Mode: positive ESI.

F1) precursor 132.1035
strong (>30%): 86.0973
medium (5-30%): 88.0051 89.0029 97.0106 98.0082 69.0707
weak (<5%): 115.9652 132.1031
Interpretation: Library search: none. No formula scored well. Mass differences fit CH2O2 to 86.0973. Small ions: 86.0973 C5H12N+, 69.0707 C5H9+. Retention 371 s.

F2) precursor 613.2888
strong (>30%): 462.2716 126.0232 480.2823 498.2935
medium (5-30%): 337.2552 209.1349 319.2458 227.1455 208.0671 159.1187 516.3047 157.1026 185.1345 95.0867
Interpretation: [M+NH4]+ of C26H45NO10S2; a weak lead is 3-Sulfocholyltaurine, CC(CCC(=O)NCCS(=O)(=O)O)C1CCC2C3C(O)CC4CC(OS(=O)(=O)O)CCC4(C)C3CC(O)C12C or something close to it. Class: Steroids and steroid derivatives. Retention 372 s.
Fragment ions: 498.2935 C23H48NO6S2+ | 337.2552 C21H37OS+ | 227.1455 C13H23OS+ | 209.1349 C13H21S+ | 208.0671 C10H12N2OS+•
Structure candidates for C26H45NO10S2 [M+NH4]+, most likely first: 3-Sulfocholyltaurine, CC(CCC(=O)NCCS(=O)(=O)O)C1CCC2C3C(O)CC4CC(OS(=O)(=O)O)CCC4(C)C3CC(O)C12C 26% | CC(CCC(=O)NCCS(=O)(=O)O)C1CCC2C3C(OS(=O)(=O)O)CC4CC(O)CCC4(C)C3CC(O)C12C 16% | other 58%

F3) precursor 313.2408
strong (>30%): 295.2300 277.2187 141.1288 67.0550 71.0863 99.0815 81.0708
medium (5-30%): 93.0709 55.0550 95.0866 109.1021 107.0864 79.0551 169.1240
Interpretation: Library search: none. No formula scored well. Mass differences fit H2O to 295.2300, 2 H2O to 277.2187. Small ions: 109.1021 C8H13+, 107.0864 C8H11+, 99.0815 C6H11O+, 95.0866 C7H11+, 93.0709 C7H9+, 81.0708 C6H9+, 79.0551 C6H7+, 71.0863 C5H11+, 67.0550 C5H7+, 55.0550 C4H7+. Retention 372 s.

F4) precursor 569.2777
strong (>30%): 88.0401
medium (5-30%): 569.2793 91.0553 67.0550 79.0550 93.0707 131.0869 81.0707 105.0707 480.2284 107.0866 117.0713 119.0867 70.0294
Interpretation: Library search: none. No formula scored well. Small ions: 107.0866 C8H11+, 105.0707 C8H9+, 93.0707 C7H9+, 91.0553 C7H7+, 88.0401 C3H6NO2+, 81.0707 C6H9+, 79.0550 C6H7+, 70.0294 C3H4NO+, 67.0550 C5H7+. Retention 373 s.

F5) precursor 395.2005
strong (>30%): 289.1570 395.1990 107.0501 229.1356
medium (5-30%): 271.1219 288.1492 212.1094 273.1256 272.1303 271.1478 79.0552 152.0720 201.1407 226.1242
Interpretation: Tentative composition C20H31N2O4S+. Retention 373 s.
Fragment ions: 395.1990 C20H31N2O4S+ (precursor) | 289.1570 C13H25N2O3S+ | 273.1256 C12H21N2O3S+ | 272.1303 C13H22NO3S+ | 271.1478 C13H23N2O2S+ | 271.1219 C13H21NO3S+• | 229.1356 C11H21N2OS+ | 226.1242 C15H16NO+ | 212.1094 C11H18NOS+ | 201.1407 C10H21N2S+ | 107.0501 C7H7O+ | 79.0552 C6H7+

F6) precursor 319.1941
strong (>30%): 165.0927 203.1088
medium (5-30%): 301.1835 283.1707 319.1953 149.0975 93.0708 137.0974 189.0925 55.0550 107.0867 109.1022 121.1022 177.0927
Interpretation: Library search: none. No formula scored well. Mass differences fit H2O to 301.1835. Small ions: 121.1022 C9H13+, 109.1022 C8H13+, 93.0708 C7H9+, 55.0550 C4H7+. Retention 374 s.

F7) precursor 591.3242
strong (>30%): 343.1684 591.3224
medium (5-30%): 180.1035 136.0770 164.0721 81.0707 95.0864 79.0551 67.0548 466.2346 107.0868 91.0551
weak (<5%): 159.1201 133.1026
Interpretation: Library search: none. No formula scored well. Small ions: 95.0864 C7H11+, 91.0551 C7H7+, 81.0707 C6H9+, 79.0551 C6H7+, 67.0548 C5H7+. Retention 372 s.

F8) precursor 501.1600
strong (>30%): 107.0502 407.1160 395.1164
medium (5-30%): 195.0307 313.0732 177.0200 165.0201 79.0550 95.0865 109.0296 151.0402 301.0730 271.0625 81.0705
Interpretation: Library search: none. No formula scored well. Small ions: 107.0502 C7H7O+, 95.0865 C7H11+, 81.0705 C6H9+, 79.0550 C6H7+. Retention 372 s.

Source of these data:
Species: Mus musculus
Acquired on: Q Exactive
Title: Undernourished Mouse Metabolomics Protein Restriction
